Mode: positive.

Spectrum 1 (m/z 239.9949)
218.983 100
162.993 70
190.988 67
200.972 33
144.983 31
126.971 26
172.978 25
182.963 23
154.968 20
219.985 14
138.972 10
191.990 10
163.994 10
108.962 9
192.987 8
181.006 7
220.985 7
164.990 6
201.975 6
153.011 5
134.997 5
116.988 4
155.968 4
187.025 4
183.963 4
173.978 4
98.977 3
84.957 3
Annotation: Likely inorganic or metal-containing ion. Confidence 0.80. Elutes at 0.2 min.

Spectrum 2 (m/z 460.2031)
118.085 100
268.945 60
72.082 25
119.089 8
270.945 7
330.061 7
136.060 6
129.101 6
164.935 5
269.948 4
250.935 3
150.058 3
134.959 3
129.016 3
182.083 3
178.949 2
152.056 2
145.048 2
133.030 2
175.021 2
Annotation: Fragments with one fitting formula: 118.085 C5H12NO2+, 72.082 C4H10N+. Elutes at 0.3 min.

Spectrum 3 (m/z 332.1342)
129.102 100
152.070 46 C8H10NO2+
84.081 46 C5H10N+
218.149 35
108.080 27 C7H10N+
201.123 25
136.062 23
86.096 16 C5H12N+
314.123 13 C14H20NO7+ loss of H2O
130.105 11
147.113 8
332.138 7
124.075 7 C7H10NO+
134.060 5 C8H8NO+
121.064 4 C8H9O+
219.153 4
123.066 4
315.126 3
132.100 3
101.108 3
150.058 3
153.073 3
109.085 3
98.985 3
242.187 3
184.097 2
138.091 2
225.160 2
Annotation: Composition C14H22NO8+; not identified further. Confidence 0.96. Elutes at 0.3 min.

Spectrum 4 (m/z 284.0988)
152.056 100 C5H6N5O+ protonated guanine
177.054 20
145.028 13
135.029 12
153.041 9
150.076 7
124.038 7 C6H6NO2+
153.057 7
86.097 3
132.102 3
110.070 3
178.055 2
110.035 2
Annotation: Likely Guanosine, Nc1nc2c(ncn2C2OC(CO)C(O)C2O)c(=O)[nH]1 (C10H13N5O5, [M+H]+). Confidence 0.70. Elutes at 0.4 min.
Ranked candidates for C10H13N5O5 [M+H]+: 0.70 Guanosine, Nc1nc2c(ncn2C2OC(CO)C(O)C2O)c(=O)[nH]1; 0.30 something else

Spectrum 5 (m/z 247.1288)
84.044 100 C4H6NO+
184.097 67 C9H14NO3+ loss of CH5NO2
72.081 26 C4H10N+
130.049 25 C5H8NO3+
118.086 17 C5H12NO2+
156.102 14 C8H14NO2+ loss of C2H5NO3
230.103 13 C10H16NO5+ loss of NH3
129.101 11
84.080 9 C5H10N+
102.054 9 C4H8NO2+
130.084 8 C6H12NO2+
110.092 5
175.119 5
185.098 5
85.028 5 C4H5O2+
147.115 5
110.072 5
120.081 4
138.095 4
137.108 4
Annotation: Tentatively gamma-glutamylvaline, CC(C)C(NC(=O)CCC(N)C(=O)O)C(=O)O (C10H18N2O5, [M+H]+). Class: Carboxylic acids and derivatives. Confidence 0.54. Elutes at 0.5 min.
Ranked candidates for C10H18N2O5 [M+H]+: 0.54 gamma-glutamylvaline, CC(C)C(NC(=O)CCC(N)C(=O)O)C(=O)O; 0.04 2-amino-5-[[(1S)-1-carboxybutyl]amino]-5-oxopentanoic acid, CCCC(NC(=O)CCC(N)C(=O)O)C(=O)O; 0.03 H-glu-val-oh, CC(C)C(NC(=O)C(N)CCC(=O)O)C(=O)O; 0.39 something else

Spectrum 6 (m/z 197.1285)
120.080 100
103.054 53 C8H7+ loss of C2H10N2O2
84.081 27 C5H10N+
130.086 22 C6H12NO2+ loss of C4H5N
121.084 11
72.081 7 C4H10N+
93.069 6 C7H9+
129.101 4
147.114 4
91.058 3
Annotation: Tentatively Methyl l-phenylalaninate, COC(=O)C(N)Cc1ccccc1 or a related isomer (C10H13NO2, [M+NH4]+). Confidence 0.54. Elutes at 0.5 min.
Ranked candidates for C10H13NO2 [M+NH4]+: 0.43 Methyl l-phenylalaninate, COC(=O)C(N)Cc1ccccc1; 0.04 N-(2-hydroxy-2-phenylethyl)acetamide, CC(=O)NCC(O)c1ccccc1; 0.53 something else

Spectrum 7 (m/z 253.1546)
123.044 100 C7H7O2+
165.054 18 C9H9O3+ loss of C4H12N2
236.128 17 C13H18NO3+ loss of NH3
124.047 7
72.081 6 C4H10N+
137.059 6 C8H9O2+
237.130 2
Annotation: Likely N-(4-aminobutyl)-3-(3,4-dihydroxyphenyl)propanimidic acid, NCCCCNC(=O)CCc1ccc(O)c(O)c1 (C13H20N2O3, [M+H]+). Class: Phenols. Confidence 0.73. Elutes at 0.5 min.
Ranked candidates for C13H20N2O3 [M+H]+: 0.73 N-(4-aminobutyl)-3-(3,4-dihydroxyphenyl)propanimidic acid, NCCCCNC(=O)CCc1ccc(O)c(O)c1; 0.27 something else

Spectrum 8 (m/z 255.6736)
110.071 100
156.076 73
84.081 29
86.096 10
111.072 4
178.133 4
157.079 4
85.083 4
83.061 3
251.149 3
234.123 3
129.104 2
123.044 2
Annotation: Not annotated. Elutes at 0.6 min.

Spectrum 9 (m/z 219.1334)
158.060 100
124.075 90 C7H10NO+ loss of C2H9NO3
132.043 90
130.065 79 C9H8N+ loss of H11NO4
98.024 30 C4H4NO2+
142.086 27 C7H12NO2+ loss of C2H7NO2
157.074 26
175.087 23
184.098 19 C9H14NO3+ loss of H2O + NH3
202.108 17 C9H16NO4+ loss of NH3
95.049 17 C6H7O+
90.054 16 C3H8NO2+
116.034 12 C4H6NO3+
113.059 12 C6H9O2+
125.078 9
160.096 9 C7H14NO3+ loss of C2H5NO
131.070 9
86.098 9
132.101 8 C6H14NO2+ loss of C3H5NO2
200.126 8
110.073 7
96.080 7 C6H10N+
70.029 6 C3H4NO+
159.063 6
156.101 6 C8H14NO2+ loss of CH5NO2
103.075 6 C5H11O2+
217.107 6
85.064 5 C5H9O+
Annotation: Ion formula probably C9H19N2O4+. Confidence 0.67. Elutes at 0.6 min.
Ranked candidates for C9H18N2O4 [M+H]+: 0.18 Pantothenamide, CC(C)(CO)C(O)C(=O)NCCC(N)=O; 0.06 CC(C)(CN)C(O)C(=O)NCCC(=O)O; 0.76 something else

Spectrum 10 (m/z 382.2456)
156.076 100 C6H10N3O2+
110.071 46 C5H8N3+
269.160 13 C12H21N4O3+
86.096 11 C5H12N+
157.078 7
199.181 6 C11H23N2O+
252.073 5
251.150 5 C12H19N4O2+
111.073 4
166.060 2
382.244 2 C18H32N5O4+ precursor
Annotation: Tentatively CCC(C)C(NC(=O)C(N)CC(C)C)C(=O)NC(Cc1cnc[nH]1)C(=O)O or a related isomer (C18H31N5O4, [M+H]+). Class: Polypeptides. Confidence 0.52. Elutes at 0.6 min.

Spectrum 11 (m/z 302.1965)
102.091 100 C5H12NO+
123.116 56 C9H15+
302.196 18 C15H28NO5+ precursor
128.108 12 C7H14NO+
81.071 11 C6H9+
84.082 10
147.042 8 C9H7O2+
86.098 8
103.097 5
129.100 5
72.083 5
110.070 4
124.120 4
185.163 4
91.055 4
Annotation: Tentatively CC1(C)CC(OC(=O)CCC(=O)O)CC(C)(C)N1CCO (C15H27NO5, [M+H]+). Confidence 0.64. Elutes at 0.8 min.
Ranked candidates for C15H27NO5 [M+H]+: 0.64 CC1(C)CC(OC(=O)CCC(=O)O)CC(C)(C)N1CCO; 0.05 CC1(C)CC(O)CC(C)(C)N1CCOC(=O)CCC(=O)O; 0.04 CCON1C(C)(C)CC(OC(=O)CCC(=O)O)CC1(C)C; 0.03 CC(O)N1C(C)(C)CC(OC(=O)CCC(=O)O)CC1(C)C; 0.24 something else

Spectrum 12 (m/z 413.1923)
129.101 100
163.038 87 C9H7O3+
84.081 30 C5H10N+
217.081 29 C8H13N2O5+
329.150 25 C18H21N2O4+ loss of CH8O4
269.125 20
345.224 18
245.076 17 C9H13N2O6+
112.086 16
401.178 14
328.199 13
115.087 13 C5H11N2O+
84.045 13 C4H6NO+
320.654 12
384.149 11
272.122 11
150.090 11 C9H12NO+
240.135 10
167.116 10 C9H15N2O+
251.113 10 C10H19O7+
164.040 10
225.170 10
86.096 8 C5H12N+
286.153 8
199.072 8 C8H11N2O4+
234.112 8 C13H16NO3+
263.140 8 C14H19N2O3+
355.161 8
Annotation: C19H29N2O8+; most likely C19H28N2O8 as [M+H]+. No structure assigned. Class: Cinnamic acids and derivatives. This scan alone may not settle the call. Confidence 0.90. Elutes at 0.8 min.
Ranked candidates for C19H28N2O8 [M+H]+: 0.15 O=C(C=Cc1ccc(O)c(O)c1)NCCCCNCC(=O)C(O)C(O)C(O)CO (in silico); 0.85 something else

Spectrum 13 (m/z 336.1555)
136.075 100 C8H10NO+
193.097 29 C10H13N2O2+
116.070 23 C5H10NO2+
188.069 13 C11H10NO2+
137.078 9
167.036 6
146.058 5 C9H8NO+
194.099 5
277.022 4
120.079 4
119.047 3
144.079 3
Annotation: Tentatively Gly-Tyr-Pro, NCC(=O)NC(Cc1ccc(O)cc1)C(=O)N1CCCC1C(=O)O or a related isomer (C16H21N3O5, [M+H]+). Class: Carboxylic acids and derivatives. Confidence 0.51. Elutes at 1.0 min.
Ranked candidates for C16H21N3O5 [M+H]+: 0.43 Gly-Tyr-Pro, NCC(=O)NC(Cc1ccc(O)cc1)C(=O)N1CCCC1C(=O)O; 0.05 Tyr-Gly-Pro, NC(Cc1ccc(O)cc1)C(=O)NCC(=O)N1CCCC1C(=O)O; 0.52 something else

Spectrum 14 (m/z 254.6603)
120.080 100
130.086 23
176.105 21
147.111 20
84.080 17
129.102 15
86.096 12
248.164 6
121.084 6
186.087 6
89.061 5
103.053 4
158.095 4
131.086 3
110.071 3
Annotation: No annotation. Elutes at 1.1 min.

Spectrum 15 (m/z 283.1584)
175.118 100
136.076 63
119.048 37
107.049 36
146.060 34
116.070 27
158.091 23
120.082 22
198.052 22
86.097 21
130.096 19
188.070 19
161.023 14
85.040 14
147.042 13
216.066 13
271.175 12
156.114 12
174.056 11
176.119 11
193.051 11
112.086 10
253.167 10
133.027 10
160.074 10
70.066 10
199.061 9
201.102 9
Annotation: Fragments with one fitting formula: 116.070 C5H10NO2+, 86.097 C5H12N+, 85.040 C3H5N2O+, 70.066 C4H8N+. Commonly read as 86.097 (leucine or isoleucine immonium), though other structures fit. Elutes at 1.1 min.

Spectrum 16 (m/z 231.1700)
147.043 100
119.048 49 C8H7O+
84.081 27 C5H10N+
72.081 19 C4H10N+
129.102 19
91.054 9 C7H7+
86.096 7 C5H12N+
152.143 4
197.161 3
110.072 3
106.053 2
141.099 2
Annotation: C11H23N2O3+; most likely C11H22N2O3 as [M+H]+. No structure assigned. Class: Carboxylic acids and derivatives. This scan alone may not settle the call. Confidence 0.91. Elutes at 1.2 min.
Ranked candidates for C11H22N2O3 [M+H]+: 0.10 Valylleucine, CC(C)CC(NC(=O)C(N)C(C)C)C(=O)O; 0.09 ValylIsoleucine, CCC(C)C(NC(=O)C(N)C(C)C)C(=O)O; 0.81 something else

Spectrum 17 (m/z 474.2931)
195.010 100
474.292 26 C21H40N5O7+ precursor
147.112 17 C6H15N2O2+
215.102 16 C9H15N2O4+
130.087 16 C6H12NO2+
187.145 13 C9H19N2O2+
86.095 13 C5H12N+
282.180 12 C14H24N3O3+
196.013 11
129.103 10
197.093 9
260.196 9 C12H26N3O3+
180.099 8
197.006 5 C8H5O6+
144.081 5 C10H10N+
361.246 4
310.173 4
132.099 4
169.136 3
121.065 3
242.188 3
283.190 3
187.109 3
138.095 3
265.014 3
74.061 2
148.115 2
300.192 2
Annotation: C21H40N5O7+; most likely C21H39N5O7 as [M+H]+. No structure assigned. This scan alone may not settle the call. Confidence 0.92. Elutes at 1.2 min.
Ranked candidates for C21H39N5O7 [M+H]+: 0.12 CC(=O)NC(C)C(=O)NC(C(=O)NC(CC(C)C)C(=O)NC(CCCCN)C(=O)O)C(C)O (in silico); 0.88 something else

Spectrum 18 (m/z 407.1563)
260.103 100 C13H14N3O3+
278.113 39 C13H16N3O4+
232.107 14 C12H14N3O2+
261.106 12
141.065 11 C6H9N2O2+
120.045 6 C7H6NO+
279.116 6
129.104 4
182.080 4
136.077 3
72.082 3
165.054 3
Annotation: Ion formula probably C18H23N4O7+. Class: Carboxylic acids and derivatives. Confidence 0.66. Elutes at 1.4 min.

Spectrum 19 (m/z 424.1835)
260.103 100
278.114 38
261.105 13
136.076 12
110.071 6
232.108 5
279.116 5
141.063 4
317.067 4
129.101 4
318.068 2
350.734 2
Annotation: Tentative formulas, best first: C16H31N3O8P+ (score 0.25, explains 84%). Elutes at 1.4 min.

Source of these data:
Source: Solanum tuberosum
Instrument: maXis
Preparation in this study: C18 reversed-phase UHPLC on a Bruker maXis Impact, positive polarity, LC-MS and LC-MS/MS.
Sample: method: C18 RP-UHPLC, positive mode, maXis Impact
Project: Food potato 2018
Tags: Food, potato
Accession: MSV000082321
